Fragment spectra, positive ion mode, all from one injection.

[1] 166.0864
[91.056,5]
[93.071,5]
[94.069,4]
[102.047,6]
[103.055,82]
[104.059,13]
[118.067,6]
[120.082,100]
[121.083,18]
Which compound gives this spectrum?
[M+H]+ of C9H11NO2; a weak lead is Phenylalanine, NC(Cc1ccccc1)C(=O)O or something close to it. RT = 0.7 min.
Structure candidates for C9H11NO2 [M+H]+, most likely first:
- 35% Phenylalanine, NC(Cc1ccccc1)C(=O)O
- 65% none of these
Annotated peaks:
- 93.071 C7H9+ loss of C2H3NO2
- 103.055 C8H7+ loss of CH5NO2
- 120.082 C8H10N+ loss of CH2O2

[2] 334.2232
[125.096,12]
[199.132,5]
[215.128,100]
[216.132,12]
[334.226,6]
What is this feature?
Ranked ion formulas (unconfirmed): C16H32NO6+ 0.51. Under C16H32NO6+: main product ions: 215.128 C11H19O4+, 199.132 C11H19O3+, 125.096 C8H13O+. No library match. RT = 3.6 min

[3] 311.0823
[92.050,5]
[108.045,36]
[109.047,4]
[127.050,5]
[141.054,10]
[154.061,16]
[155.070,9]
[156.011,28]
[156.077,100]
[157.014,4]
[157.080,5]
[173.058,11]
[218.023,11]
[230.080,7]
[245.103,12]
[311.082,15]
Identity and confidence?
Likely Sulfadimethoxine, COc1cc(NS(=O)(=O)c2ccc(N)cc2)nc(OC)n1 (C12H14N4O4S, [M+H]+). Class: Benzene and substituted derivatives. RT = 4.6 min.
Structure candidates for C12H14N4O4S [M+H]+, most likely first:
- 78% Sulfadimethoxine, COc1cc(NS(=O)(=O)c2ccc(N)cc2)nc(OC)n1
- 9% sulphamoprine, COc1cc(OC)nc(NS(=O)(=O)c2ccc(N)cc2)n1
- 5% Sulfadoxine, COc1ncnc(NS(=O)(=O)c2ccc(N)cc2)c1OC
- 8% none of these
Annotated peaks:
- 92.050 C6H6N+ (piece *c1ccc(N)cc1)
- 108.045 C6H6NO+
- 127.050 C5H7N2O2+
- 141.054 C7H9O3+
- 154.061 C6H8N3O2+ (piece *Nc1cc(OC)nc(OC)n1)
- 155.070 C8H11O3+
- 156.011 C6H6NO2S+ (piece *S(=O)(=O)c1ccc(N)cc1)
- 156.077 C6H10N3O2+ (piece *Nc1cc(OC)nc(OC)n1)
- 218.023 C6H8N3O4S+ (piece *S(=O)(=O)Nc1cc(OC)nc(OC)n1)
- 245.103 C12H13N4O2+ loss of H2O2S
- 311.082 C12H15N4O4S+ precursor

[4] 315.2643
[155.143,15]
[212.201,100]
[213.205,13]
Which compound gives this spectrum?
[M+H]+ of C17H34N2O3; best candidate, uncertain: 2-[3-(decanoylamino)propyl-dimethylazaniumyl]acetate, CCCCCCCCCC(=O)NCCC[N+](C)(C)CC(=O)[O-]. RT = 5.3 min.
Structure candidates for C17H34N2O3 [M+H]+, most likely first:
- 54% 2-[3-(decanoylamino)propyl-dimethylazaniumyl]acetate, CCCCCCCCCC(=O)NCCC[N+](C)(C)CC(=O)[O-]
- 46% none of these
Annotated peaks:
- 155.143 C10H19O+
- 212.201 C13H26NO+

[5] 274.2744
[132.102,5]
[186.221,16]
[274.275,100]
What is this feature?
Likely formula C16H36NO2 ([M]+, ion C16H36NO2+). This scan alone may not settle the call. RT = 5.5 min.
Structure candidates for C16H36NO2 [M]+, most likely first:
- 17% decyl-[2-(2-hydroxyethoxy)ethyl]-dimethylazanium, CCCCCCCCCC[N+](C)(C)CCOCCO
- 12% decyl-(2-hydroxy-3-methoxypropyl)-dimethylazanium, CCCCCCCCCC[N+](C)(C)CC(O)COC
- 3% CCCCCCCCCC[N+](C)(C)CCC(O)CO (in silico)
- 68% none of these
Annotated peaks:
- 132.102 C6H14NO2+
- 186.221 C12H28N+ loss of C4H8O2
- 274.275 C16H36NO2+ precursor

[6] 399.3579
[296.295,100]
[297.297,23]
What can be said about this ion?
[M+H]+ of C23H46N2O3; probably pendecamaine, CCCCCCCCCCCCCCCC(=O)NCCC[N+](C)(C)CC(=O)[O-] or a near isomer. Class: Carboxylic acids and derivatives. RT = 7.7 min.
Structure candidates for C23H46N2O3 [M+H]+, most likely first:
- 80% pendecamaine, CCCCCCCCCCCCCCCC(=O)NCCC[N+](C)(C)CC(=O)[O-]
- 20% none of these
Annotated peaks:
- 296.295 C19H38NO+

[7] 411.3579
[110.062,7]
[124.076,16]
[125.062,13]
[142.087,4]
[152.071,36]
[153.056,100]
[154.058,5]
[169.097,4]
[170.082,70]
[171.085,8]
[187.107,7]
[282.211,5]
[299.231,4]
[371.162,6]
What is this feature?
Small ions: 125.062 C7H9O2+, 110.062 C6H8NO+. Formula: undetermined. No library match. RT = 7.8 min

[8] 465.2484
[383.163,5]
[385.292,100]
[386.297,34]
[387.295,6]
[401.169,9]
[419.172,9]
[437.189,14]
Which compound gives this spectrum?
[M+Na]+ of C20H42O8S; a weak lead is CCCCCCCCCCCCOCCOCCOCCOCCOS(=O)(=O)O or something close to it. RT = 7.9 min.
Structure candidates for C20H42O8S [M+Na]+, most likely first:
- 66% CCCCCCCCCCCCOCCOCCOCCOCCOS(=O)(=O)O
- 34% none of these
Annotated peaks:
- 385.292 C20H42NaO5+ loss of SO3

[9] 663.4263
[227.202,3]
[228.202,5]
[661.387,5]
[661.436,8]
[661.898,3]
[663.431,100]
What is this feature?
Best ion formula, uncertain: C32H64NaO12+. This scan alone may not settle the call. RT = 8.1 min

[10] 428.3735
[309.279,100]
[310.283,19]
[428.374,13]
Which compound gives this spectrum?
[M]+ of C25H50NO4; a weak lead is CCCCCCCCC=CCCCCCCCC(=O)OCC[N+](C)(CCO)CCO or something close to it. RT = 8.2 min.
Structure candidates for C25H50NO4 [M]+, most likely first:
- 59% CCCCCCCCC=CCCCCCCCC(=O)OCC[N+](C)(CCO)CCO
- 41% none of these
Annotated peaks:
- 309.279 C20H37O2+
- 428.374 C25H50NO4+ precursor

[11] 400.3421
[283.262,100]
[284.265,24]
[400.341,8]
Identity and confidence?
Best ion formula, uncertain: C23H46NO4+. RT = 8.2 min.
Annotated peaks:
- 283.262 C18H35O2+
- 400.341 C23H46NO4+ precursor

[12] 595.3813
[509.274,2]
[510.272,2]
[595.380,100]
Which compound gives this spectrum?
Composition C33H55O9+; not identified further. This scan alone may not settle the call. RT = 8.3 min.
Annotated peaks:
- 509.274 C27H41O9+ loss of C6H14
- 595.380 C33H55O9+ precursor

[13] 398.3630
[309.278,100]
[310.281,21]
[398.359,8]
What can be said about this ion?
[M]+ of C24H48NO3; a weak lead is CCCCCCCCC=CCCCCCCCC(=O)OCC[N+](C)(C)CCO or something close to it. Class: Fatty Acyls. RT = 8.4 min.
Structure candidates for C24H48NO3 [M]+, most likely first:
- 58% CCCCCCCCC=CCCCCCCCC(=O)OCC[N+](C)(C)CCO
- 42% none of these
Annotated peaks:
- 309.278 C20H37O2+ loss of C4H11NO
- 398.359 C24H48NO3+ precursor

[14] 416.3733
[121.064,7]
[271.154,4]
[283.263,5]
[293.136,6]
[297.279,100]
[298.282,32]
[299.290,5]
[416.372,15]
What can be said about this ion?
Best ion formula, uncertain: C24H50NO4+. RT = 8.5 min.
Structure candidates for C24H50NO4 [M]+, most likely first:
- 11% CCCCCCCCCCCCCCCCC(=O)OCC[N+](C)(CCO)CCO (in silico)
- 89% none of these
Annotated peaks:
- 121.064 C8H9O+
- 283.263 C18H35O2+
- 297.279 C19H37O2+
- 416.372 C24H50NO4+ precursor

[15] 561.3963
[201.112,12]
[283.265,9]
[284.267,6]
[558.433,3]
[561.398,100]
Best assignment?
[M+Na]+ of C28H58O9; a weak lead is Octaethylene glycol monododecyl ether, CCCCCCCCCCCCOCCOCCOCCOCCOCCOCCOCCOCCO or something close to it. Another ion of the same compound would help confirm this. RT = 8.5 min.
Annotated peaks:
- 283.265 C18H35O2+
- 561.398 C28H58NaO9+ precursor

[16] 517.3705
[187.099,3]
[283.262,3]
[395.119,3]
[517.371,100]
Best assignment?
[M+Na]+ of C26H54O8; a weak lead is Dodecylheptaglycol, CCCCCCCCCCCCOCCOCCOCCOCCOCCOCCOCCO or something close to it. Class: Organooxygen compounds. Another ion of the same compound would help confirm this. RT = 8.5 min.
Annotated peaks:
- 187.099 C9H15O4+
- 283.262 C18H35O2+
- 517.371 C26H54NaO8+ precursor

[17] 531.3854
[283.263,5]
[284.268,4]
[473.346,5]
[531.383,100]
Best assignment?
Best ion formula, uncertain: C27H56NaO8+. Another ion of the same compound would help confirm this. RT = 8.6 min.
Annotated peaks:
- 283.263 C18H35O2+
- 531.383 C27H56NaO8+ precursor

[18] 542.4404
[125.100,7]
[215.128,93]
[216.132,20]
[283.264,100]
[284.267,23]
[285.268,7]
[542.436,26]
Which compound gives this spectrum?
Best ion formula, uncertain: C31H60NO6+. RT = 8.8 min.
Structure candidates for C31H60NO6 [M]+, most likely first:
- 15% CCCCCCCCCCCCCCCC(=O)OCC[N+](C)(C)CCOC(=O)CCCCCCCC(=O)O (in silico)
- 85% none of these
Annotated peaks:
- 215.128 C11H19O4+
- 283.264 C18H35O2+
- 542.436 C31H60NO6+ precursor

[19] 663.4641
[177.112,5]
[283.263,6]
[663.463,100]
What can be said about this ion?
[M+Na]+ of C33H68O11; a weak lead is C13-Alcohol-10-ethoxylate, CCCCCCCCCCCCCOCCOCCOCCOCCOCCOCCOCCOCCOCCOCCO or something close to it. Class: Organooxygen compounds. Another ion of the same compound would help confirm this. RT = 8.9 min.
Annotated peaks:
- 283.263 C18H35O2+
- 663.463 C33H68NaO11+ precursor

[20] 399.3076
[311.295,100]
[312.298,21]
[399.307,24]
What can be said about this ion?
[M+Na]+ of C21H44O5; a weak lead is 2-[2-[2-(2-tridecan-7-yloxyethoxy)ethoxy]ethoxy]ethanol, CCCCCCC(CCCCCC)OCCOCCOCCOCCO or something close to it. Class: Organooxygen compounds. Another ion of the same compound would help confirm this. RT = 9.0 min.
Annotated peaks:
- 311.295 C20H39O2+ loss of CH5NaO3
- 399.307 C21H44NaO5+ precursor

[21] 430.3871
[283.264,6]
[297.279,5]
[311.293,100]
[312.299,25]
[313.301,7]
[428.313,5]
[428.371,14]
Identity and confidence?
[M]+ of C25H52NO4; a weak lead is bis(2-hydroxyethyl)-methyl-(2-octadecanoyloxyethyl)azanium, CCCCCCCCCCCCCCCCCC(=O)OCC[N+](C)(CCO)CCO or something close to it. RT = 9.0 min.
Structure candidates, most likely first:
- 61% bis(2-hydroxyethyl)-methyl-(2-octadecanoyloxyethyl)azanium, CCCCCCCCCCCCCCCCCC(=O)OCC[N+](C)(CCO)CCO as [M]+
- 4% 2-(2-prop-2-enoxyethoxy)ethyl octadecanoate, C=CCOCCOCCOC(=O)CCCCCCCCCCCCCCCCC as [M+NH4]+
- 3% 2-[2-[2-(methylamino)ethoxy]ethoxy]ethyl octadecanoate, CCCCCCCCCCCCCCCCCC(=O)OCCOCCOCCNC as [M+H]+
- 32% none of these
Annotated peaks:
- 283.264 C18H35O2+
- 297.279 C19H37O2+
- 311.293 C20H39O2+

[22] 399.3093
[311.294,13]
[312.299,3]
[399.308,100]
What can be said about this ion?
[M+Na]+ of C21H44O5; a weak lead is 2-[2-[2-(2-tridecan-7-yloxyethoxy)ethoxy]ethoxy]ethanol, CCCCCCC(CCCCCC)OCCOCCOCCOCCO or something close to it. Class: Organooxygen compounds. Another ion of the same compound would help confirm this. RT = 9.2 min.
Annotated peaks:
- 311.294 C20H39O2+ loss of CH5NaO3
- 399.308 C21H44NaO5+ precursor

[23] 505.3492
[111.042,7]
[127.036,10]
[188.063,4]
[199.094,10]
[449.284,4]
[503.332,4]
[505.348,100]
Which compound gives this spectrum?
Best ion formula, uncertain: C28H50NaO6+. This scan alone may not settle the call. RT = 9.2 min.
Annotated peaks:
- 111.042 C4H8NaO2+
- 127.036 C4H8NaO3+
- 449.284 C24H42NaO6+ loss of C4H8
- 505.348 C28H50NaO6+ precursor

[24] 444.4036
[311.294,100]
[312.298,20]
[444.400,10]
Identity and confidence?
Best ion formula, uncertain: C26H54NO4+. RT = 9.3 min.
Structure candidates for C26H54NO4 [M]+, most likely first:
- 11% CCCCCCCCCCCCCCCCCC(=O)OCC[N+](C)(C)CCOCCO (in silico)
- 89% none of these
Annotated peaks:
- 311.294 C20H39O2+
- 444.400 C26H54NO4+ precursor

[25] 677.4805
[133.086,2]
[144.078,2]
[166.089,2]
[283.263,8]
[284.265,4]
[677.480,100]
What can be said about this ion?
[M+Na]+ of C34H70O11; a weak lead is CCCCCCCCCCCCCCOCCOCCOCCOCCOCCOCCOCCOCCOCCOCCO or something close to it. Class: Organooxygen compounds. Another ion of the same compound would help confirm this. RT = 9.4 min.
Annotated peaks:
- 283.263 C18H35O2+
- 677.480 C34H70NaO11+ precursor

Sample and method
Study organism: Homo sapiens
Acquired on: maXis
Health: no asthma
Material: child mattress dust
Dataset: Mattress Dust
MassIVE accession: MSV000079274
